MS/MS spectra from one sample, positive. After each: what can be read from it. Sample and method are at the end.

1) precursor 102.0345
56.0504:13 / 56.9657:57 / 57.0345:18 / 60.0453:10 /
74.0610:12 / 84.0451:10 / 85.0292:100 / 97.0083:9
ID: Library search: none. Formula: undetermined. Eluted at 1028 s.

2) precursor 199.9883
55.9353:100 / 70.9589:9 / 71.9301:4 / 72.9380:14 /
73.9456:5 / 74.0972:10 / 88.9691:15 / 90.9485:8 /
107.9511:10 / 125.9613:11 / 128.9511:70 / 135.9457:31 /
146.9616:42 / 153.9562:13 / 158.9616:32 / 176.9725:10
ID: Reads as inorganic or metal-containing ion. (p = 0.80). Eluted at 1027 s.

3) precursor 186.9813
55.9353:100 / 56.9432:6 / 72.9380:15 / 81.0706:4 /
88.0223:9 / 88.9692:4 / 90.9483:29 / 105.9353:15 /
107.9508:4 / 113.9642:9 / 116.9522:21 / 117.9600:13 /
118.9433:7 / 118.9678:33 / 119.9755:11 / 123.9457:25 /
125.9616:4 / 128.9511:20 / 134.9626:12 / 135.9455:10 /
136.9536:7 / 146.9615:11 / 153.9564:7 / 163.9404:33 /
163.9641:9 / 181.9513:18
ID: Reads as inorganic or metal-containing ion. (p = 0.80). Eluted at 1028 s.

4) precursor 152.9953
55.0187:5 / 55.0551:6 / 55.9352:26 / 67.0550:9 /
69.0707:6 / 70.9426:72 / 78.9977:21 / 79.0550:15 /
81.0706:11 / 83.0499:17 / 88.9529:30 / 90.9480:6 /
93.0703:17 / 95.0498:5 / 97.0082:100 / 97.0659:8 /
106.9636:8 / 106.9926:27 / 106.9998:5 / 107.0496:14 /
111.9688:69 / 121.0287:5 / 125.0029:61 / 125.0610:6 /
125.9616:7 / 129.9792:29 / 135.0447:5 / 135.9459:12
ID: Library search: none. Formula: undetermined. By mass alone: 55.0187 C3H3O+. Eluted at 1030 s.

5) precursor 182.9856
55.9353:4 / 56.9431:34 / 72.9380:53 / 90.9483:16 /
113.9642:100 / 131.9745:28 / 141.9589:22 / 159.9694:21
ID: Reads as inorganic or metal-containing ion. (p = 0.80). Eluted at 1027 s.

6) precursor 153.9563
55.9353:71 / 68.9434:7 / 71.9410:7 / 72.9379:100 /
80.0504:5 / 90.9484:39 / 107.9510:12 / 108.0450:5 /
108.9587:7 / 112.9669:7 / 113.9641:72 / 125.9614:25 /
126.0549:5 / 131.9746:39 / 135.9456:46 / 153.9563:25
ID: Reads as inorganic or metal-containing ion. (p = 0.80). Eluted at 1030 s.

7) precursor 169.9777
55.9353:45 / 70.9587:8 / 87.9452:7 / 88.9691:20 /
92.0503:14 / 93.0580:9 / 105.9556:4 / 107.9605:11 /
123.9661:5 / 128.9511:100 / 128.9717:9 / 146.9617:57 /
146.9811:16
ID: Reads as inorganic or metal-containing ion. (p = 0.80). Eluted at 1028 s.

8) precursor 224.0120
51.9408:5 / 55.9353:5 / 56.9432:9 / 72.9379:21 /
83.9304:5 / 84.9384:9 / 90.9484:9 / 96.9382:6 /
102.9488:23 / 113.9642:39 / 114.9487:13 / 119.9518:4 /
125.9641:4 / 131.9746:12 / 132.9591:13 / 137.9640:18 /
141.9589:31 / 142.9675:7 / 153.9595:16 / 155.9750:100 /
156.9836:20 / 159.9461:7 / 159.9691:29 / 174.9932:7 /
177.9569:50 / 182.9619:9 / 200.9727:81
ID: Reads as inorganic or metal-containing ion. (p = 0.80). Eluted at 1013 s.

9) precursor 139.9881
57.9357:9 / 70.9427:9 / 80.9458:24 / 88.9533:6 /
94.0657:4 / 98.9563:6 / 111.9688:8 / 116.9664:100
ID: Reads as inorganic or metal-containing ion. (p = 0.80). Eluted at 1025 s.

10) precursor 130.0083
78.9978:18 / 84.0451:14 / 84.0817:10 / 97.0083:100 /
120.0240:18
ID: Likely aluminium adduct ion: AlC3H5NO3+. (p = 0.52). Eluted at 1029 s.

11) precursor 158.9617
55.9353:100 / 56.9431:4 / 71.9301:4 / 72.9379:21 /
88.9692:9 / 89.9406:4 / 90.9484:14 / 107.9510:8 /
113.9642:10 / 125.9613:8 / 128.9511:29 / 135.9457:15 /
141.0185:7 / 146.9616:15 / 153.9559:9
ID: Reads as inorganic or metal-containing ion. (p = 0.80). Eluted at 1024 s.

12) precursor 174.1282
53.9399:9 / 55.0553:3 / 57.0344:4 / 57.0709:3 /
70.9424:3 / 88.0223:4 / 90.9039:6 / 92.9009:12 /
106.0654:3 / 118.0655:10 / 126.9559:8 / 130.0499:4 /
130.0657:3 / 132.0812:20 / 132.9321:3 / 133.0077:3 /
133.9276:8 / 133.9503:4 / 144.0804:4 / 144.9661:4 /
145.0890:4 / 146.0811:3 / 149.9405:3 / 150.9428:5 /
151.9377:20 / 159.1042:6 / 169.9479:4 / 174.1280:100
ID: The ion is C12H16N+. Eluted at 1012 s.

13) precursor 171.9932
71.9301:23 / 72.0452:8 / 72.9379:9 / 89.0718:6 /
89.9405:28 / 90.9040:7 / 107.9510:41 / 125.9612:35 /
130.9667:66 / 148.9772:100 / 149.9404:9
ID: Reads as inorganic or metal-containing ion. (p = 0.80). Eluted at 1031 s.

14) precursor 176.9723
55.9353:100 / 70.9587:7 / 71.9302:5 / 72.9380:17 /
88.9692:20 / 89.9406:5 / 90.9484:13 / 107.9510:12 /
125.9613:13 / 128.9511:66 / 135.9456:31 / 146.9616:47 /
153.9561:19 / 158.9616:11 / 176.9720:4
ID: Reads as inorganic or metal-containing ion. (p = 0.80). Eluted at 1009 s.

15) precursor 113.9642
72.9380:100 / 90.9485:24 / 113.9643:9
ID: Likely iron adduct ion: FeC2H4NO+. This scan alone may not settle the call. (p = 0.94). Eluted at 1018 s.

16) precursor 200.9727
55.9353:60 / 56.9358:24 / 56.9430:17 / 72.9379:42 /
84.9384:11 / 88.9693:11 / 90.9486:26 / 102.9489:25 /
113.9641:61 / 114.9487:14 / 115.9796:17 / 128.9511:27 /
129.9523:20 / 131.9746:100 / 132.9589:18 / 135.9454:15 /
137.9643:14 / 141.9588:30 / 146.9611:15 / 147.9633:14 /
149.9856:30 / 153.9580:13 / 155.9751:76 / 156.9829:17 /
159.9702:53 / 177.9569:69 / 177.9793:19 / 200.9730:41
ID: Reads as inorganic or metal-containing ion. (p = 0.80). Eluted at 1015 s.

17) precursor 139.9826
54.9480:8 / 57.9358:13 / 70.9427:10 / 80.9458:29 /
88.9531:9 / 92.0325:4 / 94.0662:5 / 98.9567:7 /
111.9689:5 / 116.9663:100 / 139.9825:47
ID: Reads as inorganic or metal-containing ion. (p = 0.80). Eluted at 1022 s.

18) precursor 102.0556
56.0504:12 = C3H6N+ loss of CH2O2 / 56.9657:60 / 57.0344:17 = C3H5O+ loss of CH3NO / 58.0660:5 = C3H8N+ loss of CO2 /
60.0453:10 = C2H6NO+ loss of C2H2O / 74.0608:11 = C3H8NO+ loss of CO / 84.0452:10 = C4H6NO+ loss of H2O / 85.0291:100 = C4H5O2+ loss of NH3 /
97.0083:8 / 102.0556:19 = precursor
ID: Likely formula C4H7NO2 ([M+H]+, ion C4H8NO2+). (p = 0.73). Eluted at 1015 s.
Candidates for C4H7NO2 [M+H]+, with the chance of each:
  Acetoacetamide, CC(=O)CC(N)=O 0.17
  none of these 0.83

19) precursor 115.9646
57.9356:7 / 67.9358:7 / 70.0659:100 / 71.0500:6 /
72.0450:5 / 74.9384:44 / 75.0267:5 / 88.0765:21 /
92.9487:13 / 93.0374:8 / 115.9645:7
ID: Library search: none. Formula: undetermined. Eluted at 1029 s.

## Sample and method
Species: Mus musculus domesticus
Acquired on: Q Exactive
Material: serum
Study: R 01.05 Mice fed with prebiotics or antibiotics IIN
Tags: Mice serum, antibiotics, prebiotics
